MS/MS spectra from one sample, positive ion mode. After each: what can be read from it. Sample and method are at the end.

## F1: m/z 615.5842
strong (>30%): 615.581 [C40H75N2O2+ (precursor)]
medium (5-30%): 57.070 [C4H9+] 59.050 [C3H7O+] 71.086 [C5H11+] 85.102 [C6H13+] 87.044 [C4H7O2+] 89.060 107.086 [C8H11+] 110.081 133.086 177.112 291.989 329.854 523.672
Call: Best ion formula, uncertain: C40H75N2O2+. Another ion of the same compound would help confirm this. (p = 0.53). tR 343 s.

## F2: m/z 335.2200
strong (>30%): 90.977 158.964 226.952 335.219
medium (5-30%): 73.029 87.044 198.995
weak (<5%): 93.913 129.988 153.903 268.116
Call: Fragments with one fitting formula: 87.044 C4H7O2+, 73.029 C3H5O2+. Formula: undetermined. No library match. tR 459 s.

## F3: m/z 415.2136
strong (>30%): 83.086 [C6H11+] 119.086 [C9H11+]
medium (5-30%): 55.055 [C4H7+] 95.086 [C7H11+] 155.108 [C9H15O2+]
weak (<5%): 73.029 [C3H5O2+] 120.089 135.081 [C9H11O+]
Call: Best ion formula, uncertain: C24H31O6+. A better scan would help confirm this. (p = 0.85). tR 357 s.
Chance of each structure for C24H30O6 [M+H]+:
  Austinoneol, C=C1C2(C)CC3=C(C)C4(C=CC(=O)OC4(C)C)CCC3(C)C1(C(=O)OC)C(=O)C2O 0.10
  Dimethyldibenzylidene sorbitol, Cc1ccc(C2OC3COC(c4ccc(C)c(C)c4)OC3C(C(O)CO)O2)cc1C 0.03
  none of these 0.87

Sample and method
Organism: Homo sapiens
Instrument: Q Exactive
Study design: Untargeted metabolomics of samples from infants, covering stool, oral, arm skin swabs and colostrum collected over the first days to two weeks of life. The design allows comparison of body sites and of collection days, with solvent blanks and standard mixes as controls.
Sample: time: day 0; extract: ethanol-water (9:1); method: C18 reverse phase, positive ESI, Q Exactive; material: arm skin swab
Keywords: SEED, untargeted metabolomics, fecal
